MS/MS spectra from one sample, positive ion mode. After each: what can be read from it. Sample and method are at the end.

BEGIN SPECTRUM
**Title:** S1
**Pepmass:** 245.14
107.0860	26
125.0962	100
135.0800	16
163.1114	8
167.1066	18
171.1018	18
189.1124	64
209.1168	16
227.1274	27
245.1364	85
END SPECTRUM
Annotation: Low-mass fragments fit 171.1018 C9H15O3+, 125.0962 C8H13O+, 107.0860 C8H11+. It comes off at 87 s.

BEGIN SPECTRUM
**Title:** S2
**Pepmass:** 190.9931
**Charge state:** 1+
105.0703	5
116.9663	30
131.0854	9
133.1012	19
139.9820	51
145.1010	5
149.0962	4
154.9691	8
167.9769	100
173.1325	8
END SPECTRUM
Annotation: Reads as inorganic or metal-containing ion. It comes off at 123 s.

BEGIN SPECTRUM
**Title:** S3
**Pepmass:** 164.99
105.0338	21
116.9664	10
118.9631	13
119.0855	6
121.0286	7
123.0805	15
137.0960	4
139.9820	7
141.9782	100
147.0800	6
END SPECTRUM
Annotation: No annotation. It comes off at 138 s.

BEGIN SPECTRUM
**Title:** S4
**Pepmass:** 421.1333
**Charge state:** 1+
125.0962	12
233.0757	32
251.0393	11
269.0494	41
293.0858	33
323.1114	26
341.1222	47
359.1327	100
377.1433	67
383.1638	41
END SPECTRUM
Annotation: Low-mass fragments fit 125.0962 C8H13O+. It comes off at 163 s.

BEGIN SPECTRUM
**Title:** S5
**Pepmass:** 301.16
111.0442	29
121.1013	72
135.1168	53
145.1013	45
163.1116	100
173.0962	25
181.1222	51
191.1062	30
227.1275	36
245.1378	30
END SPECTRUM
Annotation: Low-mass fragments fit 163.1116 C11H15O+, 135.1168 C10H15+, 111.0442 C6H7O2+. It comes off at 167 s.

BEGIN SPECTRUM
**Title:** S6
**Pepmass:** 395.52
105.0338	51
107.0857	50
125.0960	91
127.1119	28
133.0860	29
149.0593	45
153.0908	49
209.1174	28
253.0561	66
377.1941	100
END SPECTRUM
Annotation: Low-mass fragments fit 133.0860 C6H13O3+, 127.1119 C8H15O+, 125.0960 C8H13O+, 107.0857 C8H11+. Commonly read as 133.0860 (polyethylene glycol unit), though other structures fit. It comes off at 172 s.

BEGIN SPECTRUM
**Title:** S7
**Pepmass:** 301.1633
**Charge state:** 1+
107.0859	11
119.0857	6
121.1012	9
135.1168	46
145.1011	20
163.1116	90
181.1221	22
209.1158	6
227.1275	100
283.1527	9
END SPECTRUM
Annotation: Low-mass fragments fit 163.1116 C11H15O+, 145.1011 C11H13+, 135.1168 C10H15+, 119.0857 C9H11+, 107.0859 C8H11+. It comes off at 187 s.

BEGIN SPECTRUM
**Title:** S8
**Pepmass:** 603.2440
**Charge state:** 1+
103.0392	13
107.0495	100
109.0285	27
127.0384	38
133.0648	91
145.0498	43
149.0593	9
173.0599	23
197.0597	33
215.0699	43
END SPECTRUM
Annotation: Low-mass fragments fit 145.0498 C6H9O4+, 127.0384 C6H7O3+, 109.0285 C6H5O2+, 107.0495 C7H7O+, 103.0392 C4H7O3+. It comes off at 189 s.

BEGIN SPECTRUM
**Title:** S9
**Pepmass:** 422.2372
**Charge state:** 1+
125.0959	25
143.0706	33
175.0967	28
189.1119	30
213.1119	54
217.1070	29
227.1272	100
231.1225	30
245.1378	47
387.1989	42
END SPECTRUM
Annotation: Low-mass fragments fit 143.0706 C7H11O3+, 125.0959 C8H13O+. It comes off at 204 s.

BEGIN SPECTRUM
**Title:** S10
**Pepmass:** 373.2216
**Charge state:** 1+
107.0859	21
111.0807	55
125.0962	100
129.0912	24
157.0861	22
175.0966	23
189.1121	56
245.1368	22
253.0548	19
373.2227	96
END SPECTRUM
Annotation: Low-mass fragments fit 157.0861 C8H13O3+, 129.0912 C7H13O2+, 125.0962 C8H13O+, 111.0807 C7H11O+, 107.0859 C8H11+. It comes off at 216 s.

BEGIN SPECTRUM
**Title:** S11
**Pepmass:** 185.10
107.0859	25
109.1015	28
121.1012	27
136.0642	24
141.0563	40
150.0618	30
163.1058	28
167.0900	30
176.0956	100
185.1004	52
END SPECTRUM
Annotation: Low-mass fragments fit 109.1015 C8H13+, 107.0859 C8H11+. It comes off at 228 s.

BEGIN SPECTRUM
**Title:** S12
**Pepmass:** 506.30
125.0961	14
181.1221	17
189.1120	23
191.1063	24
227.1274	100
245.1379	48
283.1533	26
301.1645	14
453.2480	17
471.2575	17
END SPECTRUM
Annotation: Low-mass fragments fit 125.0961 C8H13O+. It comes off at 241 s.

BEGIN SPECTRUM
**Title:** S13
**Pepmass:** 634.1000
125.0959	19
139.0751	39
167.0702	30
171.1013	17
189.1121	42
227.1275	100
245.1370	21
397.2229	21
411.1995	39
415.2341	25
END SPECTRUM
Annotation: Low-mass fragments fit 171.1013 C9H15O3+, 125.0959 C8H13O+. It comes off at 265 s.

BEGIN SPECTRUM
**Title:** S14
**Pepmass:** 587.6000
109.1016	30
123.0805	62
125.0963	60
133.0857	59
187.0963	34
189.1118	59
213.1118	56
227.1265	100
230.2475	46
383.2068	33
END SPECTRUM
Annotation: Low-mass fragments fit 133.0857 C6H13O3+, 125.0963 C8H13O+, 123.0805 C8H11O+, 109.1016 C8H13+. Commonly read as 133.0857 (polyethylene glycol unit), though other structures fit. It comes off at 269 s.

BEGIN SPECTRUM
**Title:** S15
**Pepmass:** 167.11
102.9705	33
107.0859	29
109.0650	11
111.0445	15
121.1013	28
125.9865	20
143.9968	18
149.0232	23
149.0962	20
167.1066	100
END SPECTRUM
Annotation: Unknown. It comes off at 269 s.

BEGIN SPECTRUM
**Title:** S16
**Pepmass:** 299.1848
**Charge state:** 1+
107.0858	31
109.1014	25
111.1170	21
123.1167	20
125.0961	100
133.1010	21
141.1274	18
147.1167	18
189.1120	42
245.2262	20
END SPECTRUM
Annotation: Low-mass fragments fit 147.1167 C11H15+, 141.1274 C9H17O+, 133.1010 C10H13+, 125.0961 C8H13O+, 123.1167 C9H15+, 111.1170 C8H15+, 109.1014 C8H13+, 107.0858 C8H11+. It comes off at 272 s.

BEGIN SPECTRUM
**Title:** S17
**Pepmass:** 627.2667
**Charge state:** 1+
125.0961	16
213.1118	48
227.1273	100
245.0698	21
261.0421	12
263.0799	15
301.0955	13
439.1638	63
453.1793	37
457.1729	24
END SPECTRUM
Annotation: Low-mass fragments fit 125.0961 C8H13O+. It comes off at 279 s.

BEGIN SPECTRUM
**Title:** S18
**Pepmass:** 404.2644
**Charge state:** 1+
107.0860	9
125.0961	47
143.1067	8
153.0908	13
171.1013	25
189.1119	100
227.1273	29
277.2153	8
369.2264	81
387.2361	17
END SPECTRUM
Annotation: Low-mass fragments fit 171.1013 C9H15O3+, 143.1067 C8H15O2+, 125.0961 C8H13O+, 107.0860 C8H11+. It comes off at 282 s.

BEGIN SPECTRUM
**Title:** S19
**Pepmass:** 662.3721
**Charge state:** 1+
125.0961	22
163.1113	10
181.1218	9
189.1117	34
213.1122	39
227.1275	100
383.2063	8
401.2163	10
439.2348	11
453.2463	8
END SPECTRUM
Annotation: Low-mass fragments fit 163.1113 C11H15O+, 125.0961 C8H13O+. It comes off at 283 s.

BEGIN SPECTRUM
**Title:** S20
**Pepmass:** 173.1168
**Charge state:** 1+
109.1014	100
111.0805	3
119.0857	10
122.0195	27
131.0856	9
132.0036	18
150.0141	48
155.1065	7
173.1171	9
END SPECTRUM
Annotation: Low-mass fragments fit 155.1065 C9H15O2+, 109.1014 C8H13+. It comes off at 287 s.

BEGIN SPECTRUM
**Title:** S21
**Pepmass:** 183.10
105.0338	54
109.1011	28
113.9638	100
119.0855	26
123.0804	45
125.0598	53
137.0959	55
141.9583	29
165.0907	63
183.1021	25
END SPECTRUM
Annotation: Low-mass fragments fit 137.0959 C9H13O+, 125.0598 C7H9O2+, 123.0804 C8H11O+, 119.0855 C9H11+, 109.1011 C8H13+. It comes off at 293 s.

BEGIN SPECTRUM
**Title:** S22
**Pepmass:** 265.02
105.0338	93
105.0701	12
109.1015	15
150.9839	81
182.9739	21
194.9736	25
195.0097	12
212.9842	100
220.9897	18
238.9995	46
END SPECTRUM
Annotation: Not annotated. It comes off at 295 s.

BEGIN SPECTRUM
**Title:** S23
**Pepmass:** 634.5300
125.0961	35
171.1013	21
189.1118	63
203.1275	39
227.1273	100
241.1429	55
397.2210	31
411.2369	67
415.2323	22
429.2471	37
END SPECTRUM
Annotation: Low-mass fragments fit 171.1013 C9H15O3+, 125.0961 C8H13O+. It comes off at 298 s.

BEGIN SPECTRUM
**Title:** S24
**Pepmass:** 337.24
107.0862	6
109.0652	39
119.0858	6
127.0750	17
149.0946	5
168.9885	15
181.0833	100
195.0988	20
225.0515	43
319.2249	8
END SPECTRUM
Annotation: Low-mass fragments fit 127.0750 C7H11O2+, 119.0858 C9H11+, 109.0652 C7H9O+. It comes off at 306 s.

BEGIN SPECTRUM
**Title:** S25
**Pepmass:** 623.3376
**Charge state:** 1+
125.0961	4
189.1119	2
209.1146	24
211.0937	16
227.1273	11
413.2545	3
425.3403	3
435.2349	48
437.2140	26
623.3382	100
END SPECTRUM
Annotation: Low-mass fragments fit 125.0961 C8H13O+. It comes off at 309 s.

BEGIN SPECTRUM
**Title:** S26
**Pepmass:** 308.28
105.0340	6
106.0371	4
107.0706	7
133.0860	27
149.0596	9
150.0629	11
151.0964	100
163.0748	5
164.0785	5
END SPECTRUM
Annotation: Low-mass fragments fit 151.0964 C6H15O4+, 107.0706 C4H11O3+. It comes off at 316 s.

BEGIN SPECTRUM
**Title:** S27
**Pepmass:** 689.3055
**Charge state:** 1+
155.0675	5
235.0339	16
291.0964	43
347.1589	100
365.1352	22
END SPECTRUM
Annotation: No annotation. It comes off at 318 s.

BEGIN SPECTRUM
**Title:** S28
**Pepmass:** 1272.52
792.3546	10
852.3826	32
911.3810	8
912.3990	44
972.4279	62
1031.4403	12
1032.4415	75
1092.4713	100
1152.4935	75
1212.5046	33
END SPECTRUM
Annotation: Unassigned. It comes off at 320 s.

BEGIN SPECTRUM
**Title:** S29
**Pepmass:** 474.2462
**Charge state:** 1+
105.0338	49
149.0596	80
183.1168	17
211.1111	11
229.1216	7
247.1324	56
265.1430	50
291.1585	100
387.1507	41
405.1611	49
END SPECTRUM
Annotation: No confident match or formula. It comes off at 325 s.

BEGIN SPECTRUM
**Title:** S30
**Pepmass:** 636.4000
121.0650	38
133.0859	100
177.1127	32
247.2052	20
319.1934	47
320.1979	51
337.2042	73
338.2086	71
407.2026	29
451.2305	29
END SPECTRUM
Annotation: Low-mass fragments fit 133.0859 C6H13O3+, 121.0650 C8H9O+. Commonly read as 133.0859 (polyethylene glycol unit), though other structures fit. It comes off at 334 s.

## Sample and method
Listed for the study as a whole: Homo sapiens, Felis catus
Instrument: qExactive
Preparation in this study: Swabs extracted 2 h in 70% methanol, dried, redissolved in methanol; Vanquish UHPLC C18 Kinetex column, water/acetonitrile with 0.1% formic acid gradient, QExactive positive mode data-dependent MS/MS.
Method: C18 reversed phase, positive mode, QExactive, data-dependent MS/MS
Extract: 70% methanol swab extract
Data set: Fermentation Festival Samples GNPS
Keywords: Fermentation
Accession: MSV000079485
